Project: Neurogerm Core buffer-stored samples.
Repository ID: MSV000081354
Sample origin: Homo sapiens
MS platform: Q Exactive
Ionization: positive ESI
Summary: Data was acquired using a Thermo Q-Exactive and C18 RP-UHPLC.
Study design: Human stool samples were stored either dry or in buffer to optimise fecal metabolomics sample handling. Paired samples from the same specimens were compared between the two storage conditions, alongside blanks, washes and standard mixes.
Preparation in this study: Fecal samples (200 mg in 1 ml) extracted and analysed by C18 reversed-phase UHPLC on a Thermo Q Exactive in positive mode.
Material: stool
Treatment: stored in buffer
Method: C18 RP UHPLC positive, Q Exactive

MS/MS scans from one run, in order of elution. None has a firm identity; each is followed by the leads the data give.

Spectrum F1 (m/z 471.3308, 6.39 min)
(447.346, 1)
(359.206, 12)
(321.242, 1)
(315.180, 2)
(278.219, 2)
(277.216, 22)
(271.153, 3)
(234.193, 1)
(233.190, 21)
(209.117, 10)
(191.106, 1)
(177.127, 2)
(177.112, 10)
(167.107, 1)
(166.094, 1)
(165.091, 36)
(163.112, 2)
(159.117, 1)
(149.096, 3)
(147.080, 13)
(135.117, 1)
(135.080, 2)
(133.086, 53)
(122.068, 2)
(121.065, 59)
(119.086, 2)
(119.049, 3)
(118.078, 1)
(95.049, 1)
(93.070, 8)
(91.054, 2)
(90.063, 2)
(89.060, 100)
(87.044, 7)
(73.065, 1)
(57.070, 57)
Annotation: [M+H]+ of C26H46O7; best candidate, uncertain: CC(C)(C)CC(C)(C)c1ccc(OCCOCCOCCOCCOCCOCCO)cc1. Class: Benzene and substituted derivatives.
Candidates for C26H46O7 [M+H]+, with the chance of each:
- CC(C)(C)CC(C)(C)c1ccc(OCCOCCOCCOCCOCCOCCO)cc1 69%
- something else 31%
Annotated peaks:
- 359.206: C18H31O7+
- 277.216: C18H29O2+
- 233.190: C16H25O+
- 209.117: C12H17O3+
- 165.091: C10H13O2+
- 147.080: C10H11O+
- 121.065: C8H9O+
- 93.070: C7H9+
- 87.044: C4H7O2+
- 57.070: C4H9+

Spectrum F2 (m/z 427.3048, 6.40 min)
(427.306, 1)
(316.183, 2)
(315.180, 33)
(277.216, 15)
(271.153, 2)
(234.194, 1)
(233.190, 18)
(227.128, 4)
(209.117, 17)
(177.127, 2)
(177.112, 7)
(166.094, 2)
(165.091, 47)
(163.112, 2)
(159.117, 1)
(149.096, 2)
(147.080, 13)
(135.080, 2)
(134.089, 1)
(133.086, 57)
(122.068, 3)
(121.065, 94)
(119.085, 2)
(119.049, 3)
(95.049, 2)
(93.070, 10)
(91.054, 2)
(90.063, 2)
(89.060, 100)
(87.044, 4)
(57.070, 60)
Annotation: [M+H]+ of C24H42O6; best candidate, uncertain: CC(C)(C)CC(C)(C)c1ccc(OCCOCCOCCOCCOCCO)cc1. Class: Benzene and substituted derivatives.
Candidates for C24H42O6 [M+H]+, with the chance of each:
- CC(C)(C)CC(C)(C)c1ccc(OCCOCCOCCOCCOCCO)cc1 70%
- something else 30%
Annotated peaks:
- 427.306: C24H43O6+ precursor
- 315.180: C16H27O6+
- 277.216: C18H29O2+
- 233.190: C16H25O+
- 209.117: C12H17O3+
- 165.091: C10H13O2+
- 147.080: C10H11O+
- 121.065: C8H9O+
- 93.070: C7H9+
- 87.044: C4H7O2+
- 57.070: C4H9+

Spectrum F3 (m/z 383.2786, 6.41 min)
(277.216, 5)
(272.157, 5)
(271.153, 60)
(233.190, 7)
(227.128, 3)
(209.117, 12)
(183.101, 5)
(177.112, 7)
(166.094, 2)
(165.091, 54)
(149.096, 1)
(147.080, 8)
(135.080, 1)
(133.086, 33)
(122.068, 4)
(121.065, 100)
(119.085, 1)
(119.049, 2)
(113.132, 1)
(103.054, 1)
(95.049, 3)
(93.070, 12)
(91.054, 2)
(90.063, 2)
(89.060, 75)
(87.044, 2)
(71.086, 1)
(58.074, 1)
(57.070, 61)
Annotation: Likely Triton X-45(n=4), CC(C)(C)CC(C)(C)c1ccc(OCCOCCOCCOCCO)cc1 (C22H38O5, [M+H]+). Class: Benzene and substituted derivatives.
Candidates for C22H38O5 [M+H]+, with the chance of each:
- Triton X-45(n=4), CC(C)(C)CC(C)(C)c1ccc(OCCOCCOCCOCCO)cc1 77%
- something else 23%
Annotated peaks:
- 277.216: C18H29O2+
- 271.153: C14H23O5+
- 233.190: C16H25O+
- 209.117: C12H17O3+
- 183.101: C10H15O3+
- 165.091: C10H13O2+
- 147.080: C10H11O+
- 121.065: C8H9O+
- 93.070: C7H9+
- 57.070: C4H9+

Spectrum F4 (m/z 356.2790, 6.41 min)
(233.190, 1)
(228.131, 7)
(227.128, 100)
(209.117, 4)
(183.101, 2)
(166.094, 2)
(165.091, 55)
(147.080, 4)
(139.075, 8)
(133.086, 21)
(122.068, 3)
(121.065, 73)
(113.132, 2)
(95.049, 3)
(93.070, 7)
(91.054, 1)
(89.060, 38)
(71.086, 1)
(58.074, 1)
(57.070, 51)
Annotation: [M+NH4]+ of C20H34O4; a weak lead is CC(C)(C)CC(C)(C)c1ccc(OCCOCCOCCO)cc1 or something close to it. Class: Benzene and substituted derivatives.
Candidates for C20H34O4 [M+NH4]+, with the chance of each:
- CC(C)(C)CC(C)(C)c1ccc(OCCOCCOCCO)cc1 45%
- something else 55%
Annotated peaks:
- 227.128: C12H19O4+
- 165.091: C10H13O2+
- 147.080: C10H11O+
- 139.075: C8H11O2+
- 121.065: C8H9O+
- 93.070: C7H9+
- 57.070: C4H9+

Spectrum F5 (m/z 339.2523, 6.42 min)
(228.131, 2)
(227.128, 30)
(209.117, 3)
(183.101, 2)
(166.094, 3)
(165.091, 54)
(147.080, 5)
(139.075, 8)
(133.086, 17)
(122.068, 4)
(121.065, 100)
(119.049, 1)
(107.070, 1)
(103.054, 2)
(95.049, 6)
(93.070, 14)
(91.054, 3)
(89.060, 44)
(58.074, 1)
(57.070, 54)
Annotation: [M+H]+ of C20H34O4; best candidate, uncertain: CC(C)(C)CC(C)(C)c1ccc(OCCOCCOCCO)cc1.
Candidates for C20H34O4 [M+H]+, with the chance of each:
- CC(C)(C)CC(C)(C)c1ccc(OCCOCCOCCO)cc1 64%
- something else 36%
Annotated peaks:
- 227.128: C12H19O4+
- 165.091: C10H13O2+
- 147.080: C10H11O+
- 139.075: C8H11O2+
- 121.065: C8H9O+
- 95.049: C6H7O+
- 93.070: C7H9+
- 57.070: C4H9+

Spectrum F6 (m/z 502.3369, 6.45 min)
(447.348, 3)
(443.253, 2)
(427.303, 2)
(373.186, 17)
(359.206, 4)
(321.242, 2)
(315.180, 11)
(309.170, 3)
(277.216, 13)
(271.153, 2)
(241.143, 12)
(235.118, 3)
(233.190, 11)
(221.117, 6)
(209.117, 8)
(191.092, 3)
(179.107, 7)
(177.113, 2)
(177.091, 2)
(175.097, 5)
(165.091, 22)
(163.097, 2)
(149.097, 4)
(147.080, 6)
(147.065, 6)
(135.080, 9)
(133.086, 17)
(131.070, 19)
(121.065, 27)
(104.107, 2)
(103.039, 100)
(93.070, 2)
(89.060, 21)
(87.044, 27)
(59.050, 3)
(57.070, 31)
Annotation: [M+NH4]+ of C26H44O8; best candidate, uncertain: CC(C)(C)CC(C)(C)c1ccc(OCCOCCOCCOCCOCCOCC(=O)O)cc1.
Candidates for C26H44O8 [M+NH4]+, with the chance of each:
- CC(C)(C)CC(C)(C)c1ccc(OCCOCCOCCOCCOCCOCC(=O)O)cc1 58%
- CCCCCCCCc1ccc(OCCOCCOCCOCCOCCOCC(=O)O)cc1 12%
- CCCCCC(C)(C)c1ccc(OCCOCCOCCOCCOCCOCC(=O)O)cc1 3%
- something else 27%
Annotated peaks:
- 373.186: C18H29O8+
- 315.180: C16H27O6+
- 277.216: C18H29O2+
- 241.143: C13H21O4+
- 233.190: C16H25O+
- 221.117: C13H17O3+
- 209.117: C12H17O3+
- 179.107: C11H15O2+
- 175.097: C8H15O4+
- 165.091: C10H13O2+
- 147.080: C10H11O+
- 147.065: C6H11O4+
- 135.080: C9H11O+
- 133.086: C6H13O3+
- 131.070: C6H11O3+
- 121.065: C8H9O+
- 103.039: C4H7O3+
- 89.060: C4H9O2+
- 87.044: C4H7O2+
- 57.070: C4H9+

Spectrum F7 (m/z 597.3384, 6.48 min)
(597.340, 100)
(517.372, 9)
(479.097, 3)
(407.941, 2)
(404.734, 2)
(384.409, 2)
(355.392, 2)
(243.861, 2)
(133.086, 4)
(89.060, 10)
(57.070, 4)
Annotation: Ion C30H54KO9+, likely [M+K]+ of C30H54O9; structure open. This ion alone may not settle the call.
Annotated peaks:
- 597.340: C30H54KO9+ precursor
- 517.372: C28H53O8+
- 355.392: C24H51O+
- 133.086: C6H13O3+
- 89.060: C4H9O2+
- 57.070: C4H9+

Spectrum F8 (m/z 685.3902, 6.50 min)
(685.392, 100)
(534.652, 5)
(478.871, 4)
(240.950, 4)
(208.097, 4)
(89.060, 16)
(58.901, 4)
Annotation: Ion formula probably C34H62KO11+. This ion alone may not settle the call.

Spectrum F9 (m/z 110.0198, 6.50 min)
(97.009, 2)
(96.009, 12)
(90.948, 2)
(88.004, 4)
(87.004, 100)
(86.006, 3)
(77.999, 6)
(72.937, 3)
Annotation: Probably not a sample metabolite as such: magnesium adduct ion, MgC2H4N3O+. A better scan would help confirm this.

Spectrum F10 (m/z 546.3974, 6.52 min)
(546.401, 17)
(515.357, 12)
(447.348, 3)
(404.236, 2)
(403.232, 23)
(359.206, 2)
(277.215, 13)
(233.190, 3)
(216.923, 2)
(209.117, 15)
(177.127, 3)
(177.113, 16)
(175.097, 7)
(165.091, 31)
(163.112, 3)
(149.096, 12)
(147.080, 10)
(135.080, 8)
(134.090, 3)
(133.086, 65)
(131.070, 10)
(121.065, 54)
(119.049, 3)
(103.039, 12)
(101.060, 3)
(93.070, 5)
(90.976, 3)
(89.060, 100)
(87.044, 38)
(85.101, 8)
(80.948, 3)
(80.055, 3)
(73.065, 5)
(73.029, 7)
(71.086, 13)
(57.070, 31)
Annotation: [M+NH4]+ of C29H52O8; a weak lead is CCCCCCCCCc1ccc(OCCOCCOCCOCCOCCOCCOCCO)cc1 or something close to it.
Candidates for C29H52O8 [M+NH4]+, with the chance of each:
- CCCCCCC(C)(C)c1ccc(OCCOCCOCCOCCOCCOCCOCCO)cc1 18%
- CCCCCCCCCc1ccc(OCCOCCOCCOCCOCCOCCOCCO)cc1 17%
- something else 65%
Annotated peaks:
- 546.401: C29H56NO8+ precursor
- 515.357: C28H51O8+
- 403.232: C20H35O8+
- 277.215: C18H29O2+
- 209.117: C12H17O3+
- 175.097: C8H15O4+
- 165.091: C10H13O2+
- 149.096: C10H13O+
- 147.080: C10H11O+
- 135.080: C9H11O+
- 131.070: C6H11O3+
- 121.065: C8H9O+
- 103.039: C4H7O3+
- 93.070: C7H9+
- 87.044: C4H7O2+
- 85.101: C6H13+
- 73.065: C4H9O+
- 73.029: C3H5O2+
- 71.086: C5H11+
- 57.070: C4H9+

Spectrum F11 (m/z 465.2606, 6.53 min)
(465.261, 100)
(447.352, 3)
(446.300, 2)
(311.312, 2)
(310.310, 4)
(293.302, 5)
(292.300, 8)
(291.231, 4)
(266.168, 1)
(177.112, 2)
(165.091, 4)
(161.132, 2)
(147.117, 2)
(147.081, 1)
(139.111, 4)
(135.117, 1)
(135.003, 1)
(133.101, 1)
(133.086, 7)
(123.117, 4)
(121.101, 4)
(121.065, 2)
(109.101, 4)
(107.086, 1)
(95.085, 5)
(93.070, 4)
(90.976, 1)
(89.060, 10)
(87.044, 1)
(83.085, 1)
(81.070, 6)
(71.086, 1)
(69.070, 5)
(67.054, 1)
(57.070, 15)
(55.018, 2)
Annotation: [M+K]+ of C24H42O6; best candidate, uncertain: CC(C)(C)CC(C)(C)c1ccc(OCCOCCOCCOCCOCCO)cc1. This ion alone may not settle the call.
Annotated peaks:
- 465.261: C24H42KO6+ precursor
- 291.231: C19H31O2+
- 165.091: C10H13O2+
- 161.132: C12H17+
- 147.117: C11H15+
- 147.081: C10H11O+
- 139.111: C9H15O+
- 135.117: C10H15+
- 133.101: C10H13+
- 123.117: C9H15+
- 121.101: C9H13+
- 121.065: C8H9O+
- 109.101: C8H13+
- 107.086: C8H11+
- 95.085: C7H11+
- 93.070: C7H9+
- 87.044: C4H7O2+
- 83.085: C6H11+
- 81.070: C6H9+
- 71.086: C5H11+
- 69.070: C5H9+
- 67.054: C5H7+
- 57.070: C4H9+
- 55.018: C3H3O+

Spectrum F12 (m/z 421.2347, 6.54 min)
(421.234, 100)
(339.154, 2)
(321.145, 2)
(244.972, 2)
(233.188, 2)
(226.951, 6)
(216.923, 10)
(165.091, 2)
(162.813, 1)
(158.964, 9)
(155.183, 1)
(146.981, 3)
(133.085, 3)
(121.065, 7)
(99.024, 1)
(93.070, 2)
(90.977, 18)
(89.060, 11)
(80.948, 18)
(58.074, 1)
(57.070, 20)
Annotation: Fragments with one fitting formula: 93.070 C7H9+, 89.060 C4H9O2+, 57.070 C4H9+.

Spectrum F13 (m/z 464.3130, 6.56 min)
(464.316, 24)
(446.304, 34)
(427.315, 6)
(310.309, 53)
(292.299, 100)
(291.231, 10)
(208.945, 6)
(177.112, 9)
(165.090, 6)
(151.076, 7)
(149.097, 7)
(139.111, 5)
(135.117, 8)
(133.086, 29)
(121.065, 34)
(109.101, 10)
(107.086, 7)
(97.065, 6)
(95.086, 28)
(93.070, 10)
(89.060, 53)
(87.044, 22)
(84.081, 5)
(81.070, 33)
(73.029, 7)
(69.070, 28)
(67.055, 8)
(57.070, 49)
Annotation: Tentatively the lipid LPE O-18:2 (C23H46NO6P, [M+H]+).
Annotated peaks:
- 464.316: C23H47NO6P+ precursor
- 446.304: C23H45NO5P+
- 310.309: C20H40NO+
- 292.299: C20H38N+
- 151.076: C9H11O2+
- 149.097: C10H13O+
- 139.111: C9H15O+
- 135.117: C10H15+
- 121.065: C8H9O+
- 109.101: C8H13+
- 107.086: C8H11+
- 97.065: C6H9O+
- 95.086: C7H11+
- 93.070: C7H9+
- 87.044: C4H7O2+
- 84.081: C5H10N+
- 81.070: C6H9+
- 73.029: C3H5O2+
- 69.070: C5H9+
- 67.055: C5H7+
- 57.070: C4H9+

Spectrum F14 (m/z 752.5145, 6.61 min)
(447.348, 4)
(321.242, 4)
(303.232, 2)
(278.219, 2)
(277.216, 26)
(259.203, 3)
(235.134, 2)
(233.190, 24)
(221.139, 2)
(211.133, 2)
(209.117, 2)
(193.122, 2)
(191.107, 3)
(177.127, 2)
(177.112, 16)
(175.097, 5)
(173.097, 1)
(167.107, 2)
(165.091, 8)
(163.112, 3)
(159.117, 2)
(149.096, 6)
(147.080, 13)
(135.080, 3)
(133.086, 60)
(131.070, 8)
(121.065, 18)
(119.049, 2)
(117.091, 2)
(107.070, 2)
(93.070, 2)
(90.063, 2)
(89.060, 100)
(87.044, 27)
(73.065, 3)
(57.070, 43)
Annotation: Likely CC(C)(C)CC(C)(C)c1ccc(OCCOCCOCCOCCOCCOCCOCCOCCOCCOCCOCCOCCO)cc1 (C38H70O13, [M+NH4]+). Class: Benzene and substituted derivatives.
Candidates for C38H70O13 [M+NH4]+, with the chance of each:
- CC(C)(C)CC(C)(C)c1ccc(OCCOCCOCCOCCOCCOCCOCCOCCOCCOCCOCCOCCO)cc1 75%
- CCCCCCCCc1ccc(OCCOCCOCCOCCOCCOCCOCCOCCOCCOCCOCCOCCO)cc1 4%
- something else 21%
Annotated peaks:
- 277.216: C18H29O2+
- 233.190: C16H25O+
- 177.112: C8H17O4+
- 175.097: C8H15O4+
- 165.091: C10H13O2+
- 149.096: C10H13O+
- 147.080: C10H11O+
- 133.086: C6H13O3+
- 131.070: C6H11O3+
- 121.065: C8H9O+
- 89.060: C4H9O2+
- 87.044: C4H7O2+
- 57.070: C4H9+

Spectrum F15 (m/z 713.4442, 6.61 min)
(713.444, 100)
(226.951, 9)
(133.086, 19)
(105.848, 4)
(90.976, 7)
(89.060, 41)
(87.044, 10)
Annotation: Likely Octoxynol-11, CC(C)(C)CC(C)(C)c1ccc(OCCOCCOCCOCCOCCOCCOCCOCCOCCOCCOCCO)cc1 (C36H66O12, [M+Na]+). Class: Benzene and substituted derivatives. This ion alone may not settle the call.
Annotated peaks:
- 713.444: C36H66NaO12+ precursor
- 133.086: C6H13O3+
- 89.060: C4H9O2+
- 87.044: C4H7O2+

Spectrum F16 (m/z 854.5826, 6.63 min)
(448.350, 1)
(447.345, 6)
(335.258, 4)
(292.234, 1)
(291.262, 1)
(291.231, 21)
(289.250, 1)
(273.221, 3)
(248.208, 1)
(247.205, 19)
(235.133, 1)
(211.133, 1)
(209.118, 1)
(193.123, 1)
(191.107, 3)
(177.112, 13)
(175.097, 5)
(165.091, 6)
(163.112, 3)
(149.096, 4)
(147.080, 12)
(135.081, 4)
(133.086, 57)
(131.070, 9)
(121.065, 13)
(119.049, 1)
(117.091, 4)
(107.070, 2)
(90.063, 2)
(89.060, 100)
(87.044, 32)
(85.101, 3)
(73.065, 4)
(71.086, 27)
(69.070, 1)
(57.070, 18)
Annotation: [M+NH4]+ of C43H80O15; a weak lead is CCCCCCCCCc1ccc(OCCOCCOCCOCCOCCOCCOCCOCCOCCOCCOCCOCCOCCOCCO)cc1 or something close to it. Class: Phenol ethers.
Candidates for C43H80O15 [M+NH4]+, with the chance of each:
- CCCCCCCCCc1ccc(OCCOCCOCCOCCOCCOCCOCCOCCOCCOCCOCCOCCOCCOCCO)cc1 33%
- CCC(C)CCC(CC)c1ccc(OCCOCCOCCOCCOCCOCCOCCOCCOCCOCCOCCOCCOCCOCCO)cc1 6%
- CCCCCCC(C)(C)c1ccc(OCCOCCOCCOCCOCCOCCOCCOCCOCCOCCOCCOCCOCCOCCO)cc1 4%
- something else 57%
Annotated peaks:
- 447.345: C28H47O4+
- 335.258: C21H35O3+
- 291.231: C19H31O2+
- 247.205: C17H27O+
- 177.112: C8H17O4+
- 175.097: C8H15O4+
- 165.091: C10H13O2+
- 147.080: C10H11O+
- 135.081: C9H11O+
- 133.086: C6H13O3+
- 131.070: C6H11O3+
- 121.065: C8H9O+
- 89.060: C4H9O2+
- 87.044: C4H7O2+
- 71.086: C5H11+
- 57.070: C4H9+
